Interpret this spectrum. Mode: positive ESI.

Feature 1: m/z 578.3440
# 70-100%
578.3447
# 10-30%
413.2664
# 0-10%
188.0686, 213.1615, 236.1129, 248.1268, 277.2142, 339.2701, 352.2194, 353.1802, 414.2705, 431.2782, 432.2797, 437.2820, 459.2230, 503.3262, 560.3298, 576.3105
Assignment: [M+Na]+ of C33H49NO6; probably Phe-CA, CC(CCC(=O)NC(Cc1ccccc1)C(=O)O)C1CCC2C3C(O)CC4CC(O)CCC4(C)C3CC(O)C12C or a near isomer. Elutes at 5.6 min.

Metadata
Organism or sample type: Mus musculus
MS platform: impact
Sample: extract: methanol-water (1:1); health: healthy; method: C18 RP-UHPLC, Bruker Maxis Impact, positive ESI; material: caecum tissue
Title: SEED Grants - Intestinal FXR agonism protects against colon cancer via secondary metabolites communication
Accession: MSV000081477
